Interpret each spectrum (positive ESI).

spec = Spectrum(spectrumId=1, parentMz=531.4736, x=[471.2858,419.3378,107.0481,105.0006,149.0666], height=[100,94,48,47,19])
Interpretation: Ion formula probably C35H63O3+. A better scan would help confirm this. RT = 495 s

spec = Spectrum(spectrumId=2, parentMz=996.7422, x=[979.7217,996.7481,671.4835,961.7027,307.2300,655.4842,291.2331,960.6266,936.6622], height=[100,88,42,25,10,7,5,4,4], ann=["C60H99O10+ (NH3 lost)","C60H102NO10+ precursor","C41H67O7+","","","","C19H31O2+","",""])
Interpretation: Ion formula probably C60H102NO10+. Confidence 0.60. RT = 492 s

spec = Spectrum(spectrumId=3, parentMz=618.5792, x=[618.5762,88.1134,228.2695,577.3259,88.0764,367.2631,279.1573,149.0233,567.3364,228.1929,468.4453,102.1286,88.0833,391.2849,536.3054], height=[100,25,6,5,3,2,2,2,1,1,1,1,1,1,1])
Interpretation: Ion formula probably C38H77NNaO3+. Another ion of the same compound would help confirm this. RT = 494 s

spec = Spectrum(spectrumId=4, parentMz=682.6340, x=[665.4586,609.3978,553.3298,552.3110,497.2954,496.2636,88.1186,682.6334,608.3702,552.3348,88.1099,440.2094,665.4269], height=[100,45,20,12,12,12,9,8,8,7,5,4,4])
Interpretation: Ion formula probably C42H84NO5+. Some main peaks are unassigned, so the spectrum may be mixed. RT = 484 s

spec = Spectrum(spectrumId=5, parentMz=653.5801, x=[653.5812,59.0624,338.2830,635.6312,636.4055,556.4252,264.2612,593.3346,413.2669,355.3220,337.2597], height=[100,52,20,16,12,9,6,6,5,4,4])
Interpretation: Ion formula C39H77N2O5+; adduct and structure open. Another ion of the same compound would help confirm this. RT = 481 s

spec = Spectrum(spectrumId=6, parentMz=758.5991, x=[617.5844,184.0738], height=[100,68], ann=["C41H77O3+","C5H15NO4P+"])
Interpretation: Ion formula probably C43H85NO7P+. Class: Glycerophospholipids. Confidence 0.83. RT = 481 s

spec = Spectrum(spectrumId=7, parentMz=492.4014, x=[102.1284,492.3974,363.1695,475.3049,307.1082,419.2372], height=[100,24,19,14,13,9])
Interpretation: Tentative formulas, best first: C30H54NO4+ (score 0.32, explains 39%). By mass alone: 102.1284 C6H16N+. RT = 457 s

spec = Spectrum(spectrumId=8, parentMz=680.4763, x=[663.4520,607.3900,551.3273,495.2651,680.4792,439.2032], height=[100,35,25,22,11,5], ann=["C42H64O4P+ (NH3 lost)","C38H56O4P+ (C4H11N lost)","C34H48O4P+","C30H40O4P+","C42H67NO4P+ precursor","C26H32O4P+"])
Interpretation: [M+NH4]+ of C42H63O4P; probably Tris(2,4-di-tert-butylphenyl)phosphate, CC(C)(C)c1ccc(OP(=O)(Oc2ccc(C(C)(C)C)cc2C(C)(C)C)Oc2ccc(C(C)(C)C)cc2C(C)(C)C)c(C(C)(C)C)c1 or a near isomer. Class: Organic phosphoric acids and derivatives. Confidence 0.78. RT = 459 s.
Ranked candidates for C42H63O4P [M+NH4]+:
39% Tris(2,4-di-tert-butylphenyl)phosphate, CC(C)(C)c1ccc(OP(=O)(Oc2ccc(C(C)(C)C)cc2C(C)(C)C)Oc2ccc(C(C)(C)C)cc2C(C)(C)C)c(C(C)(C)C)c1
4% tris(3,5-ditert-butylphenyl) phosphate, CC(C)(C)c1cc(OP(=O)(Oc2cc(C(C)(C)C)cc(C(C)(C)C)c2)Oc2cc(C(C)(C)C)cc(C(C)(C)C)c2)cc(C(C)(C)C)c1
57% none of these

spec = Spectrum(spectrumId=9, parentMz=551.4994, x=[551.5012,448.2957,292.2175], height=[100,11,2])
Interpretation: Ion formula probably C35H67O4+. A better scan would help confirm this. RT = 480 s

spec = Spectrum(spectrumId=10, parentMz=730.5697, x=[730.5701,339.2887,392.2907,589.5517,670.4691,307.2997,462.2927,688.4817,294.3136,419.2493,466.3203], height=[100,39,21,16,4,4,3,2,2,2,2], ann=["C41H81NO7P+ precursor","C21H39O3+","C20H43NO4P+","C39H73O3+","","C21H39O+","","","C20H40N+","",""])
Interpretation: Tentatively the lipid PE O-36:2 (C41H80NO7P, [M+H]+). Confidence 0.54. RT = 465 s

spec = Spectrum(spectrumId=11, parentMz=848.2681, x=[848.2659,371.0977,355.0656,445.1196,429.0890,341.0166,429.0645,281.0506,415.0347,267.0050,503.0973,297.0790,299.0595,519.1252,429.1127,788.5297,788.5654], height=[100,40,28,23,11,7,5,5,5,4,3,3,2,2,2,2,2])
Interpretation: Reads as siloxane background ion. Confidence 0.95. RT = 476 s

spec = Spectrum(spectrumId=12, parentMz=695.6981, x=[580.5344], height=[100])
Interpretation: Reads as inorganic or metal-containing ion. Confidence 0.80. RT = 499 s

spec = Spectrum(spectrumId=13, parentMz=568.5623, x=[550.5580,284.2920,550.5430,421.4644,486.2967], height=[100,45,36,12,4], ann=["C36H72NO2+ (H2O lost)","","","",""])
Interpretation: Likely formula C36H73NO3 ([M+H]+, ion C36H74NO3+). Confidence 0.82. RT = 462 s

spec = Spectrum(spectrumId=14, parentMz=835.6638, x=[835.6588,776.5864,652.5966,715.4504], height=[100,21,12,1], ann=["C47H93N2NaO6P+ precursor","C44H84NNaO6P+ (C3H9N lost)","",""])
Interpretation: Probably SM 42:2;O2, C47H93N2O6P, as [M+Na]+. Confidence 0.82. RT = 469 s

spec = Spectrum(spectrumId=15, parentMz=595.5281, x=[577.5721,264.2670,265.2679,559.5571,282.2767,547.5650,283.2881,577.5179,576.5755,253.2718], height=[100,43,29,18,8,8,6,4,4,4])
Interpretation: Ion formula probably C37H71O5+. Some main peaks are unassigned, so the spectrum may be mixed. RT = 483 s

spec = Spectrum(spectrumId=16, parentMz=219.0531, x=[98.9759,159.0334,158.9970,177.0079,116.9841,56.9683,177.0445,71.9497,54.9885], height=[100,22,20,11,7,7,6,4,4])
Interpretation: Reads as metal adduct ion. Confidence 0.60. RT = 457 s

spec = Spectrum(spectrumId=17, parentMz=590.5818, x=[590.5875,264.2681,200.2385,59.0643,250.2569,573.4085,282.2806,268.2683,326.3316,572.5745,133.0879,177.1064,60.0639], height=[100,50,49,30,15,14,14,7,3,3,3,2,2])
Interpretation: Ion formula C39H76NO2+; adduct and structure open. A better scan would help confirm this. RT = 498 s

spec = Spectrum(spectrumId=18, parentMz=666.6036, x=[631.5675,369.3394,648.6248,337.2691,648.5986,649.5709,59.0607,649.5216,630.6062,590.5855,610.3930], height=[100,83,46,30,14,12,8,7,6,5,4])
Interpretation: Ion formula probably C41H80NO5+. A better scan would help confirm this. RT = 498 s

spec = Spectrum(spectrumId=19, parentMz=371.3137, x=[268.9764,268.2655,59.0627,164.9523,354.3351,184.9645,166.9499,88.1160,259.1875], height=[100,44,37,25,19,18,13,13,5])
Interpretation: Ion formula probably C22H43O4+. The call may need more than this one scan. Some main peaks are unassigned, so the spectrum may be mixed. RT = 477 s

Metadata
Run type: pooled QC
Data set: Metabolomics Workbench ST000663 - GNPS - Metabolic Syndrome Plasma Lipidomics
